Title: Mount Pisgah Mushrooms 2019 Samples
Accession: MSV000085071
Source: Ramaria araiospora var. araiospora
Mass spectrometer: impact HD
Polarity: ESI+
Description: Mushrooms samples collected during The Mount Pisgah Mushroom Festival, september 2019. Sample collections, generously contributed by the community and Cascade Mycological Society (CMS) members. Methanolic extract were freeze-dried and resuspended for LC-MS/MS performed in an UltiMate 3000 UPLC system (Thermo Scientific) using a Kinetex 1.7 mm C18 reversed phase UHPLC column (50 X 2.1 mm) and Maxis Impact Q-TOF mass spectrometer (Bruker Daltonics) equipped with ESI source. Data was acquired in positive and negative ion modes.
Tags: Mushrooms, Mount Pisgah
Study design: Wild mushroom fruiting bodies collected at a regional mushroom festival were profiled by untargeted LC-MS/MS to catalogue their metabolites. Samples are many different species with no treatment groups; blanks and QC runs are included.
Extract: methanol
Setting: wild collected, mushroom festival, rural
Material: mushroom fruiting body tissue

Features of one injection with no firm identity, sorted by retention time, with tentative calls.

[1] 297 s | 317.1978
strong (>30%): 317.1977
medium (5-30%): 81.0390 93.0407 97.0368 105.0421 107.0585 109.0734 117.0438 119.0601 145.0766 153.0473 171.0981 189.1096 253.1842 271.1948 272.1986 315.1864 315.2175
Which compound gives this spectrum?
By mass alone: 119.0601 C7H7N2+. No confident formula. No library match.

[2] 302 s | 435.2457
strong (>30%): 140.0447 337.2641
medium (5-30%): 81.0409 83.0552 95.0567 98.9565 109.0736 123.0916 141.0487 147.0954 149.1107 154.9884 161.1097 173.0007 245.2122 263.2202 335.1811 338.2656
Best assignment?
By mass alone: 140.0447 C5H6N3O2+, 123.0916 C7H11N2+. No confident formula. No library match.

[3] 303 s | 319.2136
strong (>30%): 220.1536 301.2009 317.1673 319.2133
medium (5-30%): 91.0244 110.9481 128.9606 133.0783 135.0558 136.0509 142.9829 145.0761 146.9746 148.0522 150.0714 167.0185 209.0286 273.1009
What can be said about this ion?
By mass alone: 145.0761 C9H9N2+. No confident formula. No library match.

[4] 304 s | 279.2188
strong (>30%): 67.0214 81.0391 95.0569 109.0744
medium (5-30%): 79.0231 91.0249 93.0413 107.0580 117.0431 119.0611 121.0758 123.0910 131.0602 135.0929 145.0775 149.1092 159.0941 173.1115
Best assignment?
By mass alone: 123.0910 C7H11N2+, 121.0758 C7H9N2+. No confident formula. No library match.

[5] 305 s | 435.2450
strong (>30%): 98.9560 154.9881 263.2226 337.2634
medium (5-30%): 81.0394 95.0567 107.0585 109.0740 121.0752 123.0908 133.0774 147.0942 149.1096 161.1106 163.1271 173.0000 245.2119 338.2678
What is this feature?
By mass alone: 123.0908 C7H11N2+, 121.0752 C7H9N2+. No confident formula. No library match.

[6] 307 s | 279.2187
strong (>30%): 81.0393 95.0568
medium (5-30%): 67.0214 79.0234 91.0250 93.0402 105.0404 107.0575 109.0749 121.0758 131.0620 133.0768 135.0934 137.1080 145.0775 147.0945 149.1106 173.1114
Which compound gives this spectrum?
By mass alone: 137.1080 C8H13N2+, 121.0758 C7H9N2+. No confident formula. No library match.

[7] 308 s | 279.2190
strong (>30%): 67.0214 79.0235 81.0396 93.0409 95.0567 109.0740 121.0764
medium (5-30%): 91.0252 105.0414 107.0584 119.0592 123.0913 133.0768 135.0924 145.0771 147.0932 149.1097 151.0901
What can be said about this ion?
By mass alone: 123.0913 C7H11N2+, 121.0764 C7H9N2+. No confident formula. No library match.

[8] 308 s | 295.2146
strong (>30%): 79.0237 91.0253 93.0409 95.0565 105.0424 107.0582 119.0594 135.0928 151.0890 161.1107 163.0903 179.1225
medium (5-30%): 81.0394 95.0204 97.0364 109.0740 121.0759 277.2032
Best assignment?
Losses from the precursor: H2O to 277.2032. By mass alone: 121.0759 C7H9N2+. No confident formula. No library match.

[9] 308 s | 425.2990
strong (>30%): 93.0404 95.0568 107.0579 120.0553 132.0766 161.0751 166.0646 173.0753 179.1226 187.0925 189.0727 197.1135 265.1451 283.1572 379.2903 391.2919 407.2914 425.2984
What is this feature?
By mass alone: 120.0553 C6H6N3+. No confident formula. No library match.

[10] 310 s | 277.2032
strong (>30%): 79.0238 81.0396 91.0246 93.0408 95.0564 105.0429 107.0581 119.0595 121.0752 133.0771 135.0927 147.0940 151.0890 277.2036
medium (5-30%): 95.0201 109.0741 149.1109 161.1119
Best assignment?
By mass alone: 121.0752 C7H9N2+, 119.0595 C7H7N2+. No confident formula. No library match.

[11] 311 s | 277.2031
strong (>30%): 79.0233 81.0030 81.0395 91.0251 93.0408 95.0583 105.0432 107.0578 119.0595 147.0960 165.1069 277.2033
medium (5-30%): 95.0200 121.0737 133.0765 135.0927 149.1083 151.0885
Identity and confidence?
By mass alone: 133.0765 C8H9N2+. No confident formula. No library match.

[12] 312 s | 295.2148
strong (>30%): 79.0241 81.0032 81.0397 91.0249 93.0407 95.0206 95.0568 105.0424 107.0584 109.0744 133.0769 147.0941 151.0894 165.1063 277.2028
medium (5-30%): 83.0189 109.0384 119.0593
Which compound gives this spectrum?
Losses from the precursor: H2O to 277.2028. No confident formula. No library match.

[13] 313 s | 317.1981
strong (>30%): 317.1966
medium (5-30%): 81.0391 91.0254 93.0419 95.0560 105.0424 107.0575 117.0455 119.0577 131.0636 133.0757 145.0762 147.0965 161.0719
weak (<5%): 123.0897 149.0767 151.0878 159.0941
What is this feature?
By mass alone: 145.0762 C9H9N2+, 133.0757 C8H9N2+. No confident formula. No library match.

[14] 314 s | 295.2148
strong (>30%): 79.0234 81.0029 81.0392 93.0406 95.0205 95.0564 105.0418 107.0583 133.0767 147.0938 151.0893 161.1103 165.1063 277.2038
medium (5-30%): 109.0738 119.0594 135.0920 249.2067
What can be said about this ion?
Losses from the precursor: H2O to 277.2038. By mass alone: 135.0920 C8H11N2+. No confident formula. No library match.

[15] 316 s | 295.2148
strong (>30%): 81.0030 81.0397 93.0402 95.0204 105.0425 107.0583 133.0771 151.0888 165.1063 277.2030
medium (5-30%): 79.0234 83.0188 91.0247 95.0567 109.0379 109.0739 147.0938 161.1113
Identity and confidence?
Losses from the precursor: H2O to 277.2030. No confident formula. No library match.

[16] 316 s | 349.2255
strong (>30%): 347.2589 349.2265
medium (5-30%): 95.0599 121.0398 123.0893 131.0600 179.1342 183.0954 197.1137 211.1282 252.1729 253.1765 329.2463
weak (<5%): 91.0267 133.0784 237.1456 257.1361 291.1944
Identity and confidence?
By mass alone: 131.0600 C8H7N2+, 95.0599 C5H7N2+. No confident formula. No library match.

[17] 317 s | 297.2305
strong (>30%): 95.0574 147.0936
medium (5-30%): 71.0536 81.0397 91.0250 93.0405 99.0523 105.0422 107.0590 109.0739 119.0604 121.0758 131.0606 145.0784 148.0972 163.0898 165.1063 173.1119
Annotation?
By mass alone: 121.0758 C7H9N2+, 119.0604 C7H7N2+. No confident formula. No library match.

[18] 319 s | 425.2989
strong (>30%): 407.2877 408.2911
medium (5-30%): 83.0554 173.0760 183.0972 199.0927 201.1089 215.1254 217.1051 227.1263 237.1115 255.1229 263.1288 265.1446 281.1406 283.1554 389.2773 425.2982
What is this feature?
Losses from the precursor: H2O to 407.2877, 2 H2O to 389.2773. No confident formula. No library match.

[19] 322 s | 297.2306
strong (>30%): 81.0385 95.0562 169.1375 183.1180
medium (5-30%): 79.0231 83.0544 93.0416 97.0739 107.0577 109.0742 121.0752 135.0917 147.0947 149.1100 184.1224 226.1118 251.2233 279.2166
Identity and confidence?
By mass alone: 135.0917 C8H11N2+, 121.0752 C7H9N2+. No confident formula. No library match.

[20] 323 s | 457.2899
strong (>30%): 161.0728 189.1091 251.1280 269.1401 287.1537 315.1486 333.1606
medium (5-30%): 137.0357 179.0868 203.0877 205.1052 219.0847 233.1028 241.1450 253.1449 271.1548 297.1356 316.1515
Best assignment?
No confident formula. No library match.

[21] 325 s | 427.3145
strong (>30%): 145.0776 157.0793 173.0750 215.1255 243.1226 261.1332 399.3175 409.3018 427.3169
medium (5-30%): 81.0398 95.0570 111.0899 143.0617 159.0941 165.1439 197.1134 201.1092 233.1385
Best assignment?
Losses from the precursor: H2O to 409.3018, CO to 399.3175. No confident formula. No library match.

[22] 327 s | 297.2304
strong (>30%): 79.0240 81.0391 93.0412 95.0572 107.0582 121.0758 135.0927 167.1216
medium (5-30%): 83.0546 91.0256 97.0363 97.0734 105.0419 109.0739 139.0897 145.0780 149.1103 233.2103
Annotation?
By mass alone: 121.0758 C7H9N2+. No confident formula. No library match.

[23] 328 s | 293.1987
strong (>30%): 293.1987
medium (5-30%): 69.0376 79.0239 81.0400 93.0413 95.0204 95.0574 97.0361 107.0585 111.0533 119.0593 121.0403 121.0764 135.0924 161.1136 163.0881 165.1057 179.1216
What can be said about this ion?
By mass alone: 121.0764 C7H9N2+. No confident formula. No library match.

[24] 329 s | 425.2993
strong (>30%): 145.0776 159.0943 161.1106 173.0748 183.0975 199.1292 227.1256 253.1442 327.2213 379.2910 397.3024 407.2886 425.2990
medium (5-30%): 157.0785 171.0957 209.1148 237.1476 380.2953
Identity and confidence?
Losses from the precursor: H2O to 407.2886, CO to 397.3024. No confident formula. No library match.

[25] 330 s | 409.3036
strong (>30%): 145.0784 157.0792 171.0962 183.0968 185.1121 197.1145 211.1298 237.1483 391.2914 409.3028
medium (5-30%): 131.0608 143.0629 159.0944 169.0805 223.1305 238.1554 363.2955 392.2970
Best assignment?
Losses from the precursor: H2O to 391.2914. By mass alone: 131.0608 C8H7N2+. No confident formula. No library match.
